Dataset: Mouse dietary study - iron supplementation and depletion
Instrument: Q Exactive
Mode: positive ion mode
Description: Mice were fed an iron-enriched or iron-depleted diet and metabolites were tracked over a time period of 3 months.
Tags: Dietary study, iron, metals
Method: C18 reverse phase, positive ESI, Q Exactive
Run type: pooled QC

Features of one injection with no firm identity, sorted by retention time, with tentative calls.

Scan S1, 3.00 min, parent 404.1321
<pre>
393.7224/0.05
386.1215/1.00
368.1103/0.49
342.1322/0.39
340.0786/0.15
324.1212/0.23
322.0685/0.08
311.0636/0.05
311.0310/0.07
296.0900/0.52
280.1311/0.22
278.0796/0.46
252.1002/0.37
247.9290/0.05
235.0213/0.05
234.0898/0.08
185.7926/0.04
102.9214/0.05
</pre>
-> Precursor loses H2O to 386.1215. Likely formula C18H23NO8 ([M+Na]+, ion C18H23NNaO8+). Another ion of the same compound would help confirm this.

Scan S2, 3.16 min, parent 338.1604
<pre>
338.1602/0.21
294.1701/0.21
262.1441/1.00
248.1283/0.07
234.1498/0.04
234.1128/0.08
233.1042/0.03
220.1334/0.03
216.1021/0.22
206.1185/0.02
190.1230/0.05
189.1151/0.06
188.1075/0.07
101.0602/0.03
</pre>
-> Precursor loses CO2 to 294.1701. Best ion formula, uncertain: C17H24NO6+.

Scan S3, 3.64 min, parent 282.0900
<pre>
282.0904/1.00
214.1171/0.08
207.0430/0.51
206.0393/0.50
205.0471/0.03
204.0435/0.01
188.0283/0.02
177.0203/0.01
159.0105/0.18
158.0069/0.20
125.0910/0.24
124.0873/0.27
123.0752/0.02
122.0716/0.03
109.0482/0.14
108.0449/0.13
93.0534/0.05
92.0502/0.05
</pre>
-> By mass alone: 124.0873 C6H10N3+, 108.0449 C6H6NO+, 92.0502 C6H6N+. No formula scored well. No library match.

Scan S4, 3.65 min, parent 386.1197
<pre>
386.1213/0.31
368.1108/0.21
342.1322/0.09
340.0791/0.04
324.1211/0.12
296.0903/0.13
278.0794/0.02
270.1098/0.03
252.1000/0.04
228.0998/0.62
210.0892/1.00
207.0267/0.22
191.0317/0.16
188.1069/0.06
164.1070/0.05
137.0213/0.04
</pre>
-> Precursor loses H2O to 368.1108. Likely formula C18H21NO7 ([M+Na]+, ion C18H21NNaO7+).

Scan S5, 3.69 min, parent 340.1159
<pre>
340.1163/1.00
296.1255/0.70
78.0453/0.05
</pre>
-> Precursor loses CO2 to 296.1255. Best ion formula, uncertain: C17H19NNaO5+. Another ion of the same compound would help confirm this.

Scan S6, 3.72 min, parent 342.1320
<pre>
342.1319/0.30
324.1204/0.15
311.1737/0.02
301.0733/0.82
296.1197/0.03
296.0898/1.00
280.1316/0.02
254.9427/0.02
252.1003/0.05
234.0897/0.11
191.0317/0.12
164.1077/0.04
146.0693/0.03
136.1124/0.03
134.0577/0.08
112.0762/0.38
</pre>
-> Precursor loses C2H6O to 296.0898. Likely formula C17H21NO5 ([M+Na]+, ion C17H21NNaO5+). Another ion of the same compound would help confirm this.

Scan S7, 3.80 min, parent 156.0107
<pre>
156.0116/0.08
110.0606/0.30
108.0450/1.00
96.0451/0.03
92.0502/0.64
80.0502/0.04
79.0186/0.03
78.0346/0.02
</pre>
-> By mass alone: 108.0450 C6H6NO+, 92.0502 C6H6N+. No formula scored well. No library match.

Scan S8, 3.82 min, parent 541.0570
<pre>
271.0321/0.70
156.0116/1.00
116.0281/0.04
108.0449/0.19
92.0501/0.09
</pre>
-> The ion at 271.0321 would be the monomer if this is a proton-bound dimer. By mass alone: 108.0449 C6H6NO+, 92.0501 C6H6N+. No formula scored well. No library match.

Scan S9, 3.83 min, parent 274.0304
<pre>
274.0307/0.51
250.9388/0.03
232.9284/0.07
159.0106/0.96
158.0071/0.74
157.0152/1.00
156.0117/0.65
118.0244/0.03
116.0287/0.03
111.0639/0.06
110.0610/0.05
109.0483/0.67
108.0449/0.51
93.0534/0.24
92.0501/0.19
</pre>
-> By mass alone: 108.0449 C6H6NO+, 92.0501 C6H6N+. No formula scored well. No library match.

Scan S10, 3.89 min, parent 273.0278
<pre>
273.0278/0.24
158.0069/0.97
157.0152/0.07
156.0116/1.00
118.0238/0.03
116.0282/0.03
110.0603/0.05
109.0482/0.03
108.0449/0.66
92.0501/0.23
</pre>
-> By mass alone: 108.0449 C6H6NO+, 92.0501 C6H6N+. No formula scored well. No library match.

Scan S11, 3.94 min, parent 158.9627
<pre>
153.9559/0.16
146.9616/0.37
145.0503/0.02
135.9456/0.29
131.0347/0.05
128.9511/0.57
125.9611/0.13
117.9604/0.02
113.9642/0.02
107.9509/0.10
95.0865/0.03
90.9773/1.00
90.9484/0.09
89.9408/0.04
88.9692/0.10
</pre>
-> Reads as inorganic or metal-containing ion.

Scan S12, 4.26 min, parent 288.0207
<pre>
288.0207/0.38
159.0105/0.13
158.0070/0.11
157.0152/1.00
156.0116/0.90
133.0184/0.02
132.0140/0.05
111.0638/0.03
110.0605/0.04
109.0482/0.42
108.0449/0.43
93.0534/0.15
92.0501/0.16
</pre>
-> The ion is C10H11ClN3O3S+.

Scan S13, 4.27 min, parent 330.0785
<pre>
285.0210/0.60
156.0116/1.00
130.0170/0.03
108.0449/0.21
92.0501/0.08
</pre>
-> Precursor loses C2H7N to 285.0210. By mass alone: 108.0449 C6H6NO+, 92.0501 C6H6N+. No formula scored well. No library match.

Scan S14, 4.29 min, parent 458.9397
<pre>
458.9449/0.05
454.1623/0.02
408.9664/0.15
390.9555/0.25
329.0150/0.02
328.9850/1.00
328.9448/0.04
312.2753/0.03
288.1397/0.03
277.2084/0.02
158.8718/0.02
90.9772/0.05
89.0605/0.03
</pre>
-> Reads as inorganic or metal-containing ion.

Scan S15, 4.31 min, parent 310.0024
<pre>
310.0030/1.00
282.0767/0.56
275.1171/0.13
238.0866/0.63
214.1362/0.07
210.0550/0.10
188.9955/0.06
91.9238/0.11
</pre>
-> The ion is C10H10ClN3NaO3S+. Another ion of the same compound would help confirm this.

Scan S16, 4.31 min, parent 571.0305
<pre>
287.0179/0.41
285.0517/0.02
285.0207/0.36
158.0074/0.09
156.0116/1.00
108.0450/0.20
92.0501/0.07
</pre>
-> By mass alone: 108.0450 C6H6NO+, 92.0501 C6H6N+. No formula scored well. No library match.

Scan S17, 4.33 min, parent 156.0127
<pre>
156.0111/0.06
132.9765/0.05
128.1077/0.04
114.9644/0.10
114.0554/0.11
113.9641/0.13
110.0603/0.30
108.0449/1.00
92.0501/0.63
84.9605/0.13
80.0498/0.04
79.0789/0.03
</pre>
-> By mass alone: 108.0449 C6H6NO+, 92.0501 C6H6N+. No formula scored well. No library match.

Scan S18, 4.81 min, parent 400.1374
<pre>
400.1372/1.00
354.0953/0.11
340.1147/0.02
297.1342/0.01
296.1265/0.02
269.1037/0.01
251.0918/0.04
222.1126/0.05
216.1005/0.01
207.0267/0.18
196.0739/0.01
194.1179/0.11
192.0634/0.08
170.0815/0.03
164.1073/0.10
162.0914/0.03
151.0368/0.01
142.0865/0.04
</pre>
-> Precursor loses C2H6O to 354.0953. Best ion formula, uncertain: C19H23NNaO7+. Another ion of the same compound would help confirm this.

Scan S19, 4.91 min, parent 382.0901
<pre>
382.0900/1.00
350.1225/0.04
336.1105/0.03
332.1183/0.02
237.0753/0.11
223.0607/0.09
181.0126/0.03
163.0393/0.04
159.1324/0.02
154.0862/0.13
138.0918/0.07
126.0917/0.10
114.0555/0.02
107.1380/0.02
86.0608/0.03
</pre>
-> By mass alone: 138.0918 C8H12NO+, 126.0917 C7H12NO+, 114.0555 C5H8NO2+, 86.0608 C4H8NO+. No formula scored well. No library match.

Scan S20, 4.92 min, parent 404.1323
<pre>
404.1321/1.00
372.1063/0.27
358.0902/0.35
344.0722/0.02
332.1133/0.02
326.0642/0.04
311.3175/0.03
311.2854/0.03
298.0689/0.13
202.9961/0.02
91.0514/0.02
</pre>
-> Precursor loses CH4O to 372.1063, C2H6O to 358.0902. Candidate ion formulas, none certain: C18H23NNaO8+ (76% of fragment height); C24H22NO3S+ (70% of fragment height). If right, neutral C18H23NO8, [M+Na]+. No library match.

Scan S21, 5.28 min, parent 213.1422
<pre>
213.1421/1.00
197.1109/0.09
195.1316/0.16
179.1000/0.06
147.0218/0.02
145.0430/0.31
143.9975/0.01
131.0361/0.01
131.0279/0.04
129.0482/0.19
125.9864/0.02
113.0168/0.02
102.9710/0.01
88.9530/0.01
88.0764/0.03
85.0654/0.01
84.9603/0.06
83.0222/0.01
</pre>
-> Precursor loses H2O to 195.1316. No formula scored well. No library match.

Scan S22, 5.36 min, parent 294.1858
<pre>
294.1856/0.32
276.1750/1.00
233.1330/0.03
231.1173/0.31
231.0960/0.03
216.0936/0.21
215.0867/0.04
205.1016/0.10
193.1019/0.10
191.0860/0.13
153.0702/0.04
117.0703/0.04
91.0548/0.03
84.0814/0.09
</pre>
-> Precursor loses H2O to 276.1750. Likely E-10-Hydroxyamitriptyline, CN(C)CCC=C1c2ccccc2CC(O)c2ccccc21 (C20H23NO, [M+H]+).
Chance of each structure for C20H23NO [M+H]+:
  E-10-Hydroxyamitriptyline, CN(C)CCC=C1c2ccccc2CC(O)c2ccccc21 (0.71)
  CN(C)CCCC1(O)c2ccccc2C=Cc2ccccc21 (0.05)
  none of these (0.24)

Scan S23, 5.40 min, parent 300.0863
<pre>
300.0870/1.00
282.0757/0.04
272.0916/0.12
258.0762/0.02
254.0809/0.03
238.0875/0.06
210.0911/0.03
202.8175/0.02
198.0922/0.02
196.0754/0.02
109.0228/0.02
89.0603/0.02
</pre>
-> Precursor loses H2O to 282.0757, CO to 272.0916, C2H2O to 258.0762, CH2O2 to 254.0809. The ion is C16H14NO5+.

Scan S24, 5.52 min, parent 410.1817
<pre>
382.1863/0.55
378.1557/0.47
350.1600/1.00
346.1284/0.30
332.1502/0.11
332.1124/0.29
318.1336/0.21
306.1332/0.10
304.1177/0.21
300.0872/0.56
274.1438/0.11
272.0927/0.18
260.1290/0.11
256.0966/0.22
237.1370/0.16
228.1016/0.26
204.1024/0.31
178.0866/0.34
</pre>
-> Precursor loses CH4O to 378.1557. Likely formula C20H27NO8 ([M+H]+, ion C20H28NO8+).

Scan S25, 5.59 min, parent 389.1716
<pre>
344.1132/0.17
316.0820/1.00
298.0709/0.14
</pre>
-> Best ion formula, uncertain: C20H25N2O6+.
